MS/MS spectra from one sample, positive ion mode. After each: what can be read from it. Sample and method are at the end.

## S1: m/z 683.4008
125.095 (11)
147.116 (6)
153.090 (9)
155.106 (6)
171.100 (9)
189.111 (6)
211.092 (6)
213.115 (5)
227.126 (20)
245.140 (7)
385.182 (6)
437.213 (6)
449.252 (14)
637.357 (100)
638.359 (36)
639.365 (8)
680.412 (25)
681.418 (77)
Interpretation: Low-mass fragments fit 155.106 C9H15O2+, 147.116 C11H15+, 125.095 C8H13O+. Retention 7.6 min.

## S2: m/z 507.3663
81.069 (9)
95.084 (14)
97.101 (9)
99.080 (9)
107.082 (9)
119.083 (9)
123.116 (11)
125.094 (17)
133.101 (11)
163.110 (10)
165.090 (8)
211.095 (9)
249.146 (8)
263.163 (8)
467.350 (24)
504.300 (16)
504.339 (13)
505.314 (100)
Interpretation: Best ion formula, uncertain: C30H51O6+. Retention 7.8 min.

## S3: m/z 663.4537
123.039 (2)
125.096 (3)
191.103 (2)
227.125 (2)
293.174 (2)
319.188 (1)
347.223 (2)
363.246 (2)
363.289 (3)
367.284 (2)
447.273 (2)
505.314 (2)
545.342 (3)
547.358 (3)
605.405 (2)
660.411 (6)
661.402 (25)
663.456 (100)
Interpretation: No confident match or formula. Retention 7.8 min.

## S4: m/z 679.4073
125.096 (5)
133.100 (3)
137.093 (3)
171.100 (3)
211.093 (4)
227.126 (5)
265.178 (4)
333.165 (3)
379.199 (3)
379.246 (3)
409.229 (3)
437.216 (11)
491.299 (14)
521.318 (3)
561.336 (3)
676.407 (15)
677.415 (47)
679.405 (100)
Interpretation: Low-mass fragments fit 171.100 C9H15O3+, 133.100 C10H13+, 125.096 C8H13O+. Retention 7.9 min.

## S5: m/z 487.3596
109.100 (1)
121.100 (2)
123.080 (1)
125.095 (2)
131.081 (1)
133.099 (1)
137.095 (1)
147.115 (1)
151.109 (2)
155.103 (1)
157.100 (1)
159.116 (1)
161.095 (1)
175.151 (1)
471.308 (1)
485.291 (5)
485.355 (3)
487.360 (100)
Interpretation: Low-mass fragments fit 159.116 C12H15+, 157.100 C12H13+, 147.115 C11H15+, 133.099 C10H13+, 123.080 C8H11O+, 121.100 C9H13+, 109.100 C8H13+. Retention 7.9 min.

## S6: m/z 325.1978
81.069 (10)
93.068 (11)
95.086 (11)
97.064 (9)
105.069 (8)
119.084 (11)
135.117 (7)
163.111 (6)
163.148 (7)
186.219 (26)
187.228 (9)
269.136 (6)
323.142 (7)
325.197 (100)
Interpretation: Low-mass fragments fit 119.084 C9H11+, 105.069 C8H9+, 95.086 C7H11+, 81.069 C6H9+. Retention 8.0 min.

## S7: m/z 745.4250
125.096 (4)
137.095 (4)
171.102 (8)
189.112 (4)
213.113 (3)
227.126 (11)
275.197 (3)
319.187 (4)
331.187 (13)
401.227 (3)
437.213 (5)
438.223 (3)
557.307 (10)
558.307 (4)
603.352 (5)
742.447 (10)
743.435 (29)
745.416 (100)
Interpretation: Low-mass fragments fit 137.095 C9H13O+. Retention 8.1 min.

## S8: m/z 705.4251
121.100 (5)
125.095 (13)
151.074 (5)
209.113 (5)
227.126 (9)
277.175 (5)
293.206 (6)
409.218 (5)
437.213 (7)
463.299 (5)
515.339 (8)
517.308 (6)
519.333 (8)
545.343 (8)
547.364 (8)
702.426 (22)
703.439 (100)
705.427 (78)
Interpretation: Low-mass fragments fit 125.095 C8H13O+, 121.100 C9H13+. Retention 8.3 min.

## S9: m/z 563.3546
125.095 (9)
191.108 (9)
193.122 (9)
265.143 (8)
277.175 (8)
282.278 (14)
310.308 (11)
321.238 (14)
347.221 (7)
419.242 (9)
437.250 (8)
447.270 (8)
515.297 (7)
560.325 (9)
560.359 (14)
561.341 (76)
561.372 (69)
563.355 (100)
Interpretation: Low-mass fragments fit 125.095 C8H13O+. Retention 8.3 min.

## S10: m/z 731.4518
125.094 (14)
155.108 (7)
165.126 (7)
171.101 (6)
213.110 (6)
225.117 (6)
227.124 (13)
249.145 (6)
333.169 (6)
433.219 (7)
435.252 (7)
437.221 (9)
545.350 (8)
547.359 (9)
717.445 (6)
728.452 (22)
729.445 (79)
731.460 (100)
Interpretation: Low-mass fragments fit 171.101 C9H15O3+, 165.126 C11H17O+. Retention 8.4 min.

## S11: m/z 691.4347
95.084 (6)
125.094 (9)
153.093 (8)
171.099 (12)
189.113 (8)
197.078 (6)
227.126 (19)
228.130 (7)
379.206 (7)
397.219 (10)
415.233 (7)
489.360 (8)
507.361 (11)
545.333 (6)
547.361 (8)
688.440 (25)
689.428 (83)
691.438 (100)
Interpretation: Low-mass fragments fit 95.084 C7H11+. Retention 8.4 min.

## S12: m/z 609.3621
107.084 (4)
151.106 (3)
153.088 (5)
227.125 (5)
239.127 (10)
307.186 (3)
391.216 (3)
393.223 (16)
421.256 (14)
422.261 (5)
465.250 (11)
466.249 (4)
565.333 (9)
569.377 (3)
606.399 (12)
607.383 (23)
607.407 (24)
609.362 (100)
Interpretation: Low-mass fragments fit 151.106 C5H15N2O3+, 107.084 C8H11+. Retention 8.5 min.

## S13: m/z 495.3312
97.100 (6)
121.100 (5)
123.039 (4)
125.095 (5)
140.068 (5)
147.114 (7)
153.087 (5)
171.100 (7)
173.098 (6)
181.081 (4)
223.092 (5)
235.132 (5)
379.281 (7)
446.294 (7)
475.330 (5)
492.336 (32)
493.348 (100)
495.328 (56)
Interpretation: Low-mass fragments fit 171.100 C9H15O3+, 125.095 C8H13O+, 97.100 C7H13+. Retention 8.6 min.

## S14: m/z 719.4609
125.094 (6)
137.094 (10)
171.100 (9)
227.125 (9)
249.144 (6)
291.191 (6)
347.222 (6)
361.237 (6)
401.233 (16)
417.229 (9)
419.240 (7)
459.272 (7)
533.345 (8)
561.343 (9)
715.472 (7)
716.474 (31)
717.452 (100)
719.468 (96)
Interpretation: Low-mass fragments fit 171.100 C9H15O3+. Retention 8.7 min.

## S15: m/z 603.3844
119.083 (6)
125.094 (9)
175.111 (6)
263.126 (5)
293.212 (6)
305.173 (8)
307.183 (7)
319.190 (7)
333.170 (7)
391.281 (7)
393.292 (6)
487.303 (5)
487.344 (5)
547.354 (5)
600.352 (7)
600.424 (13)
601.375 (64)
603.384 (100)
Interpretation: No annotation. Retention 8.7 min.

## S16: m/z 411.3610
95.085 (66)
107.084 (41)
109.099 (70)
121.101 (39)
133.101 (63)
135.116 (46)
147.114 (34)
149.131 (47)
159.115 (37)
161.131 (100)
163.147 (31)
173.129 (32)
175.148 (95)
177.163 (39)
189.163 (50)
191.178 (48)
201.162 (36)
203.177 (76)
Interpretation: Ion C29H47O+, likely [M+H]+ of C29H46O; structure open. Retention 8.7 min.
Ranked candidates for C29H46O [M+H]+: CC1(C)CCC2CCC3(C)C(=CCC4C5(C)CCC(=O)C(C)(C)C5CCC43C)C2C1, p=0.29; CC1CCC2(C)CCC3(C)C(=CCC4C5(C)CCC(=O)C(C)C5CCC43C)C2C1C, p=0.03; not listed, p=0.68
Peaks: 95.085: C7H11+; 107.084: C8H11+; 121.101: C9H13+; 133.101: C10H13+; 135.116: C10H15+; 149.131: C11H17+; 159.115: C12H15+; 161.131: C12H17+; 163.147: C12H19+; 177.163: C13H21+; 191.178: C14H23+; 201.162: C15H21+; 203.177: C15H23+

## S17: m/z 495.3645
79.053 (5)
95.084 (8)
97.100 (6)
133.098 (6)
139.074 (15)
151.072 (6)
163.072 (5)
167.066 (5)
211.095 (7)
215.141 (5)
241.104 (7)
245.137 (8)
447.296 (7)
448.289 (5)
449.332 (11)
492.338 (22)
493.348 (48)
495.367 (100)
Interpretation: Low-mass fragments fit 97.100 C7H13+, 95.084 C7H11+, 79.053 C6H7+. Tentative formulas, best first: C27H52NaO6+, score 0.17. Retention 8.7 min.

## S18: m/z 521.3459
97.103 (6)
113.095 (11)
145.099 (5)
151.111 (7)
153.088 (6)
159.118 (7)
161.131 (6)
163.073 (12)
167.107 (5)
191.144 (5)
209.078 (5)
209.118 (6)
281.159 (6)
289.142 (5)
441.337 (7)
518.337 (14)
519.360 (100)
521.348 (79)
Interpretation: Low-mass fragments fit 161.131 C12H17+, 151.111 C10H15O+. Retention 8.7 min.

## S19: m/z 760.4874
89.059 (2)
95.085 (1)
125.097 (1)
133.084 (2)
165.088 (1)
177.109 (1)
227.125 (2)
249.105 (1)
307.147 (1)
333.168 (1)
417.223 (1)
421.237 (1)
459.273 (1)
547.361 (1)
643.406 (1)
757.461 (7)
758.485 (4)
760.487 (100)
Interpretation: Low-mass fragments fit 95.085 C7H11+, 89.059 C4H9O2+. Possible markers: 89.059 (polyethylene glycol unit). Retention 8.8 min.

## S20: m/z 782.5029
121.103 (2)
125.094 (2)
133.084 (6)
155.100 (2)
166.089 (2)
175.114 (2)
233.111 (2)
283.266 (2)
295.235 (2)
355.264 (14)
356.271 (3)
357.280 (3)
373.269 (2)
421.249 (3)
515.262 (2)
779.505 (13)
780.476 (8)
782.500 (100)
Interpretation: No annotation. Retention 8.8 min.

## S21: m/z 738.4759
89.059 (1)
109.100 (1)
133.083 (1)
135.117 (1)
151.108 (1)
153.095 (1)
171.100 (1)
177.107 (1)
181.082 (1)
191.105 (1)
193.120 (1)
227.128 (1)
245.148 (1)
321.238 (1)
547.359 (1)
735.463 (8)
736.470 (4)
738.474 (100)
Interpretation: Low-mass fragments fit 109.100 C8H13+, 89.059 C4H9O2+. Retention 8.8 min.

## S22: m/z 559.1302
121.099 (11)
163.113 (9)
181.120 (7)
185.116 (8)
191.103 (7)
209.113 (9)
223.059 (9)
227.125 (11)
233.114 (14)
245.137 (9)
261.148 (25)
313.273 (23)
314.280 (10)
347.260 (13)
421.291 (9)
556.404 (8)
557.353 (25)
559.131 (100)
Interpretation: Unassigned. Retention 9.0 min.

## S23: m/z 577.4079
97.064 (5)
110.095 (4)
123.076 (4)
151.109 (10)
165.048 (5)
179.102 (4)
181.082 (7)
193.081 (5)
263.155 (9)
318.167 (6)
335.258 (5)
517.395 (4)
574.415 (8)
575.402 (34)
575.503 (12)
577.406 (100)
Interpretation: Low-mass fragments fit 110.095 C7H12N+, 97.064 C6H9O+. Retention 9.9 min.

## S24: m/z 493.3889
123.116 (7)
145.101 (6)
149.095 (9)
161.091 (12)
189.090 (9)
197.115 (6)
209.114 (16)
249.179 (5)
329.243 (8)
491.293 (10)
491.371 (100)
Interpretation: Tentative formulas, best first: C30H53O5+, score 0.75. If right, neutral C30H52O5, [M+H]+. Under C30H53O5+: fragments: 209.114 C12H17O3+, 197.115 C11H17O3+, 189.090 C12H13O2+, 149.095 C10H13O+, 145.101 C11H13+, 123.116 C9H15+. Retention 10.0 min.

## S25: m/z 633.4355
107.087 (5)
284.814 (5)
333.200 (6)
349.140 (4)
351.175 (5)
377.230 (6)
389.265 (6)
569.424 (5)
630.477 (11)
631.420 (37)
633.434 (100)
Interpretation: The ion is C37H61O8+. A better scan would help confirm this. Retention 10.2 min.

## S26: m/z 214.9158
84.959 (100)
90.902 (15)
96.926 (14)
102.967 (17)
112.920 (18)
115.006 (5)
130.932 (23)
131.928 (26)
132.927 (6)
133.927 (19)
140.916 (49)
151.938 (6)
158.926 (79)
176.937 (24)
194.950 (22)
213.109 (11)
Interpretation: Reads as inorganic or metal-containing ion. Retention 13.3 min.

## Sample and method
Species: Homo sapiens
Mass spectrometer: maXis
Study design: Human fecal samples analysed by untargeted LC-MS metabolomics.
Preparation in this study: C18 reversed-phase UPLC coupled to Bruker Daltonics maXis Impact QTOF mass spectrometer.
Material: feces
Method: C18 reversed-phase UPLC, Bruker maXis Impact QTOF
Data set: ONR - Human- QTOF
Keywords: human, fecal
Accession: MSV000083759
